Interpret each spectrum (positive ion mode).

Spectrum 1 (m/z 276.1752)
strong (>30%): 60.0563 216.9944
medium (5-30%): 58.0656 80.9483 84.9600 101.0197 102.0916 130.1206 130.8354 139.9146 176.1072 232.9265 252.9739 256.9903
By mass alone: 102.0916 C5H12NO+, 58.0656 C3H8N+. Eluted at 0.3 min.

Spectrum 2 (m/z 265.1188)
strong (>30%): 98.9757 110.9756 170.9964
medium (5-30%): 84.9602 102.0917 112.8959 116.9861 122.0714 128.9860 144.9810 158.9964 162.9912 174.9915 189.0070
Probably not a sample metabolite as such: calcium adduct ion, CaC7H21N4O4+. (p = 0.87). Eluted at 0.3 min.

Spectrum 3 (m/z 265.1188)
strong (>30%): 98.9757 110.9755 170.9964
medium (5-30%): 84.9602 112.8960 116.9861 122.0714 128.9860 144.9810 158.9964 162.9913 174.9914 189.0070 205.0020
Probably not a sample metabolite as such: calcium adduct ion, CaC7H21N4O4+. (p = 0.87). Eluted at 0.3 min.

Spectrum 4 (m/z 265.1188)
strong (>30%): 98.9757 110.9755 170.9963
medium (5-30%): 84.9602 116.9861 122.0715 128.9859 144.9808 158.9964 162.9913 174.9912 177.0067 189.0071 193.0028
Probably not a sample metabolite as such: calcium adduct ion, CaC7H21N4O4+. (p = 0.87). Eluted at 0.3 min.

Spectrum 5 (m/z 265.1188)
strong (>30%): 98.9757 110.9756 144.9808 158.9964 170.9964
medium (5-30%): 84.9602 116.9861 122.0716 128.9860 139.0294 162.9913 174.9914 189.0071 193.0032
Probably not a sample metabolite as such: calcium adduct ion, CaC7H21N4O4+. (p = 0.87). Eluted at 0.3 min.

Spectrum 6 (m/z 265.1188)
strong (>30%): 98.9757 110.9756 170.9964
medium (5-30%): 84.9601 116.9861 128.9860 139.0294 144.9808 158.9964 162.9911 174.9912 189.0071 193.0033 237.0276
Probably not a sample metabolite as such: calcium adduct ion, CaC7H21N4O4+. (p = 0.87). Eluted at 0.3 min.

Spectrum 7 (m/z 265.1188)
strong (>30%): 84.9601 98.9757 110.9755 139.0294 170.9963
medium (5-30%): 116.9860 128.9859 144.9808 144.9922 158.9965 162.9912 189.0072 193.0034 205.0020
Probably not a sample metabolite as such: calcium adduct ion, CaC7H21N4O4+. (p = 0.87). Eluted at 0.3 min.

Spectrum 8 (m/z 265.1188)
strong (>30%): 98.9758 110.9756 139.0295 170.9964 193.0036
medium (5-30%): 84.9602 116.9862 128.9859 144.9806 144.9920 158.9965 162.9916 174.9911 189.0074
Probably not a sample metabolite as such: calcium adduct ion, CaC7H21N4O4+. (p = 0.87). Eluted at 0.3 min.

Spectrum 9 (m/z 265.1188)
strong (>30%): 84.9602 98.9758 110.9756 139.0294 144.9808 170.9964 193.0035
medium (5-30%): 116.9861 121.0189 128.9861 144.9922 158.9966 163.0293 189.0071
Probably not a sample metabolite as such: calcium adduct ion, CaC7H21N4O4+. (p = 0.87). Eluted at 0.3 min.

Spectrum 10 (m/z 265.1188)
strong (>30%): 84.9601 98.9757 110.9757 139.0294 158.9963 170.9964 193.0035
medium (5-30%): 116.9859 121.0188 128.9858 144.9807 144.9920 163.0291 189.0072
[M+H]+ of C13H16N2O4; best candidate, uncertain: Phenylacetylglutamine, NC(=O)CCC(NC(=O)Cc1ccccc1)C(=O)O. Some main peaks are unassigned, so the spectrum may be mixed. Eluted at 0.4 min.

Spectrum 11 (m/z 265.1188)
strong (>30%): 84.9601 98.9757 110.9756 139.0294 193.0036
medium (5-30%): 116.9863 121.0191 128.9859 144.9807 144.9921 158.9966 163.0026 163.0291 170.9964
[M+H]+ of C13H16N2O4; best candidate, uncertain: Phenylacetylglutamine, NC(=O)CCC(NC(=O)Cc1ccccc1)C(=O)O. Some main peaks are unassigned, so the spectrum may be mixed. Eluted at 0.4 min.

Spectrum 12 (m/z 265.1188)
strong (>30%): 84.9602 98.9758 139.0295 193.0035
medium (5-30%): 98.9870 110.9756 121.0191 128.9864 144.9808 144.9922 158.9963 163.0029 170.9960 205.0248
[M+H]+ of C13H16N2O4; best candidate, uncertain: Phenylacetylglutamine, NC(=O)CCC(NC(=O)Cc1ccccc1)C(=O)O. Some main peaks are unassigned, so the spectrum may be mixed. Eluted at 0.4 min.

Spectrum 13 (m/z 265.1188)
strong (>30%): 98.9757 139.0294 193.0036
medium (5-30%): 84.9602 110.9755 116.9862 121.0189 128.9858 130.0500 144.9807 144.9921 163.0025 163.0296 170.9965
Tentative composition C13H17N2O4+. Some main peaks are unassigned, so the spectrum may be mixed. Eluted at 0.4 min.

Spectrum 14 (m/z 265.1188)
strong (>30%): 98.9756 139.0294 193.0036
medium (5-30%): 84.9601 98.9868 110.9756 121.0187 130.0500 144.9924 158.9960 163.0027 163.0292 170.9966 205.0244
[M+H]+ of C13H16N2O4; best candidate, uncertain: Phenylacetylglutamine, NC(=O)CCC(NC(=O)Cc1ccccc1)C(=O)O. Some main peaks are unassigned, so the spectrum may be mixed. Eluted at 0.4 min.

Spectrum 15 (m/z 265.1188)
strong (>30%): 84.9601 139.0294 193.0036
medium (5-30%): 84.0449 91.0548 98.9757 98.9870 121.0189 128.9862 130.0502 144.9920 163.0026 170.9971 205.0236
Fragments: 130.0502 C5H8NO3+, 91.0548 C7H7+, 84.0449 C4H6NO+. [M+H]+ of C13H16N2O4; best candidate, uncertain: Phenylacetylglutamine, NC(=O)CCC(NC(=O)Cc1ccccc1)C(=O)O. Some main peaks are unassigned, so the spectrum may be mixed. Eluted at 0.4 min.

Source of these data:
Source given for the study: chemicals
Mass spectrometer: Q Exactive Plus
Preparation in this study: 10 uM phenylacetylglutamine spotted on metal, wiped with cotton swab after 45 min, extracted by centrifugation, dried, resuspended in 50% methanol with sulphadimethoxine; Q Exactive Plus LC-MS, positive mode.
Dose: 10 uM
Treatment: wipe 5 sec, two swabs
Material: phenylacetylglutamine swabbed from metal surface
Study: swab-project-revision-data-11-22-2021-add-description
Keywords: mass spectrometry, Phenylacetylglutamine
Accession: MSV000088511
